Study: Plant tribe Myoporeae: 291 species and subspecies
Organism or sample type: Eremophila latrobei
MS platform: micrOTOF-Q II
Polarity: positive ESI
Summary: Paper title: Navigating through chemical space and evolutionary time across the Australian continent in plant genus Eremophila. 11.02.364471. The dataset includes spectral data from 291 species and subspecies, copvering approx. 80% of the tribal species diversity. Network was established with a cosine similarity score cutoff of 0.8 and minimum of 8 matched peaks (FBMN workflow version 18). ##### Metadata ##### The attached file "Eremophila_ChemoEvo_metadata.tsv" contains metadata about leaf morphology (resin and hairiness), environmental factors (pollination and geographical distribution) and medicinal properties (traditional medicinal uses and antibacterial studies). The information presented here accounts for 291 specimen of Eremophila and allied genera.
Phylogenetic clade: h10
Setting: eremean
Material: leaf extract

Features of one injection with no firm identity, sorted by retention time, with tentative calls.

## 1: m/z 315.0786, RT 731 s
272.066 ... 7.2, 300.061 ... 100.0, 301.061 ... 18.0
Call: Likely metal adduct ion. Confidence 0.62.

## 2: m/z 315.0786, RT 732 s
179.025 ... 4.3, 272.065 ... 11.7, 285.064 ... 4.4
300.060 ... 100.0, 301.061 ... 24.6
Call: Likely metal adduct ion. Confidence 0.62.

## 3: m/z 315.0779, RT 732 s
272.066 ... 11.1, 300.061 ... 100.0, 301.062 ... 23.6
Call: Likely metal adduct ion. Confidence 0.62.

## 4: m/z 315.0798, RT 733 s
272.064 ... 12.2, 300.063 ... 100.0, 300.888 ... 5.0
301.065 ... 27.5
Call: Likely metal adduct ion. Confidence 0.62.

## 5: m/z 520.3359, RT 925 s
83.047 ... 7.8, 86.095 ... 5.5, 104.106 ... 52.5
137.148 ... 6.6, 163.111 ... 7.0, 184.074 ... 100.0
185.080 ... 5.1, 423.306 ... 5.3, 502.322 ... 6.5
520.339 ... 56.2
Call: Likely formula C26H50NO7P ([M+H]+, ion C26H51NO7P+). Likely class: Glycerophospholipids. Confidence 0.95.
Peak formulas, by exact mass: m/z 86.095 C5H12N+ | m/z 104.106 C5H14NO+ | m/z 163.111 C11H15O+ | m/z 520.339 precursor

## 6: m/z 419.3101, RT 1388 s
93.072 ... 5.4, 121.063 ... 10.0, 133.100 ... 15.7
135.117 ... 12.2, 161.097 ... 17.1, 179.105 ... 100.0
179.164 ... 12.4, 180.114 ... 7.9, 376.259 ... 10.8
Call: Tentative composition C26H43O4+. A better scan would help confirm this. Confidence 0.73.
Peak formulas, by exact mass: m/z 133.100 C10H13+ | m/z 135.117 C10H15+ | m/z 161.097 C11H13O+ | m/z 179.105 C11H15O2+

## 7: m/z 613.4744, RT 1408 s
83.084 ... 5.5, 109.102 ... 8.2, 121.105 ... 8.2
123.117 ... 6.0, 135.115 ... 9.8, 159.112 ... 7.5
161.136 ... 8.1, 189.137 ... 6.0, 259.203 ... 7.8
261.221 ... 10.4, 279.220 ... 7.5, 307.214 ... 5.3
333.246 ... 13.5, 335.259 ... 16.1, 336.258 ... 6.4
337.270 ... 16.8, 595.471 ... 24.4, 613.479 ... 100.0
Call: Tentative composition C39H65O5+. A better scan would help confirm this. Confidence 0.67.
Peak formulas, by exact mass: m/z 83.084 C6H11+ | m/z 109.102 C8H13+ | m/z 123.117 C9H15+ | m/z 259.203 C18H27O+ | m/z 261.221 C18H29O+ | m/z 333.246 C21H33O3+ | m/z 335.259 C21H35O3+ | m/z 337.270 C21H37O3+ | m/z 595.471 C39H63O4+ | m/z 613.479 precursor

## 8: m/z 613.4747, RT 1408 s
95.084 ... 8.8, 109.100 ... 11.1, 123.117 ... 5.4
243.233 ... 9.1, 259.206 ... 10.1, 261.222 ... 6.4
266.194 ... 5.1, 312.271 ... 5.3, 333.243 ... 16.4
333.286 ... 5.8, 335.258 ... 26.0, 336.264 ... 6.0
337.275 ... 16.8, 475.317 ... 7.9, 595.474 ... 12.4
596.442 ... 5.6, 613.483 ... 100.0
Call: Tentative composition C39H65O5+. A better scan would help confirm this. Confidence 0.58.
Peak formulas, by exact mass: m/z 95.084 C7H11+ | m/z 109.100 C8H13+ | m/z 123.117 C9H15+ | m/z 243.233 C15H31O2+ | m/z 259.206 C18H27O+ | m/z 261.222 C18H29O+ | m/z 333.243 C21H33O3+ | m/z 335.258 C21H35O3+ | m/z 337.275 C21H37O3+ | m/z 595.474 C39H63O4+ | m/z 613.483 precursor

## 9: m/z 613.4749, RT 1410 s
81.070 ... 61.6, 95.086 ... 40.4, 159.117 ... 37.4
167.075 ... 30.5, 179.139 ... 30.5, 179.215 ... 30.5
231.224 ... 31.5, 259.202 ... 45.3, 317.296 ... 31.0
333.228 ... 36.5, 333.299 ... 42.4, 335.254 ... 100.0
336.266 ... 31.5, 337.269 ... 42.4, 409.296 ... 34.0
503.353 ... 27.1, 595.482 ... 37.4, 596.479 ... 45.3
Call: Tentative composition C39H65O5+. A better scan would help confirm this.

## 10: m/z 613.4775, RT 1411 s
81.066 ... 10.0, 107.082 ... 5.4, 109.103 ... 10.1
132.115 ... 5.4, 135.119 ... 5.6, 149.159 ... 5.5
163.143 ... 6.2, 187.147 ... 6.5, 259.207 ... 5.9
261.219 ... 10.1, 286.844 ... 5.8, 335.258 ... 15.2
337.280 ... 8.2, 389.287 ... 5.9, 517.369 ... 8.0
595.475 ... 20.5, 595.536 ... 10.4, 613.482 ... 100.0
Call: Tentative composition C39H65O5+.

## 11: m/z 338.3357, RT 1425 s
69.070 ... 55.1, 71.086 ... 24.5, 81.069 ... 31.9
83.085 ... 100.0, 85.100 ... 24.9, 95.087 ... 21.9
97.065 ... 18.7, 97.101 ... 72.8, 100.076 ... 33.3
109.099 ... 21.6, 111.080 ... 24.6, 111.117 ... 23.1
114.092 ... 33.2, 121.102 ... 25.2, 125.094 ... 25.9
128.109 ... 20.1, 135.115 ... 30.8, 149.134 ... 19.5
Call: Tentative composition C22H44NO+. Confidence 0.80.
Peak formulas, by exact mass: m/z 69.070 C5H9+ | m/z 71.086 C5H11+ | m/z 81.069 C6H9+ | m/z 83.085 C6H11+ | m/z 85.100 C6H13+ | m/z 95.087 C7H11+ | m/z 97.065 C6H9O+ | m/z 97.101 C7H13+ | m/z 100.076 C5H10NO+ | m/z 109.099 C8H13+ | m/z 111.080 C7H11O+ | m/z 111.117 C8H15+ | m/z 114.092 C6H12NO+ | m/z 121.102 C9H13+ | m/z 135.115 C10H15+ | m/z 149.134 C11H17+

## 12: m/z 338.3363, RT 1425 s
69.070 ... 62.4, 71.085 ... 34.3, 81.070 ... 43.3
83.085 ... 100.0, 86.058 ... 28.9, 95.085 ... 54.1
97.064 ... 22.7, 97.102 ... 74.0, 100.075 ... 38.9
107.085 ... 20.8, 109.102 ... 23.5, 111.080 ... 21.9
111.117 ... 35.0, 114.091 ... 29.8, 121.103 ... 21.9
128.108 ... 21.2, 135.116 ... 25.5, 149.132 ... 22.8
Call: Tentative composition C22H44NO+. Confidence 0.80.
Peak formulas, by exact mass: m/z 69.070 C5H9+ | m/z 71.085 C5H11+ | m/z 81.070 C6H9+ | m/z 83.085 C6H11+ | m/z 86.058 C4H8NO+ | m/z 95.085 C7H11+ | m/z 97.064 C6H9O+ | m/z 97.102 C7H13+ | m/z 100.075 C5H10NO+ | m/z 107.085 C8H11+ | m/z 109.102 C8H13+ | m/z 111.080 C7H11O+ | m/z 111.117 C8H15+ | m/z 114.091 C6H12NO+ | m/z 121.103 C9H13+ | m/z 128.108 C7H14NO+ | m/z 135.116 C10H15+ | m/z 149.132 C11H17+

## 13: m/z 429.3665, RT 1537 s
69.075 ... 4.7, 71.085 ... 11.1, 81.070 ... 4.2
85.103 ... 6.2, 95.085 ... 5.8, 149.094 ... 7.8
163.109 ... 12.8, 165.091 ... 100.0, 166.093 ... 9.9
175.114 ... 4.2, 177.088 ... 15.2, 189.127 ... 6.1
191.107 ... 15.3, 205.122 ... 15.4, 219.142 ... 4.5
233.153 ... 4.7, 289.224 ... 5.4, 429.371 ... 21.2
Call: Tentative composition C29H49O2+. A better scan would help confirm this. Confidence 0.88.
Ranked candidates for C29H48O2 [M+H]+: Cc1c(C)c2c(c(C)c1O)C=CC(C)(CCCC(C)CCCC(C)CCCC(C)C)O2, p=0.22 | C=C(C)C(CCC(C)CCCC(C)C)CCC1(C)CCc2c(C)c(O)c(C)c(C)c2O1, p=0.03 | other, p=0.75
Peak formulas, by exact mass: m/z 71.085 C5H11+ | m/z 81.070 C6H9+ | m/z 85.103 C6H13+ | m/z 95.085 C7H11+ | m/z 149.094 C10H13O+ | m/z 165.091 C10H13O2+ | m/z 189.127 C13H17O+ | m/z 191.107 C12H15O2+ | m/z 205.122 C13H17O2+ | m/z 233.153 C15H21O2+ | m/z 429.371 precursor

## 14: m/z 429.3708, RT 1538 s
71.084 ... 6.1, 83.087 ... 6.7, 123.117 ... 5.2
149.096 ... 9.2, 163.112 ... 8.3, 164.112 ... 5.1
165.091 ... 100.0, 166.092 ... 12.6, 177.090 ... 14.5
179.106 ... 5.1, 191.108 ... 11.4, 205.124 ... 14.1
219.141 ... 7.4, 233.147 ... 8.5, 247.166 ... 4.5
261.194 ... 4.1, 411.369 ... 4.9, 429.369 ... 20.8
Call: Tentative composition C29H49O2+. A better scan would help confirm this. Confidence 0.90.
Ranked candidates for C29H48O2 [M+H]+: Cc1c(C)c2c(c(C)c1O)C=CC(C)(CCCC(C)CCCC(C)CCCC(C)C)O2, p=0.22 | C=C(C)C(CCC(C)CCCC(C)C)CCC1(C)CCc2c(C)c(O)c(C)c(C)c2O1, p=0.03 | other, p=0.75
Peak formulas, by exact mass: m/z 71.084 C5H11+ | m/z 83.087 C6H11+ | m/z 123.117 C9H15+ | m/z 149.096 C10H13O+ | m/z 163.112 C11H15O+ | m/z 165.091 C10H13O2+ | m/z 177.090 C11H13O2+ | m/z 179.106 C11H15O2+ | m/z 191.108 C12H15O2+ | m/z 205.124 C13H17O2+ | m/z 429.369 precursor
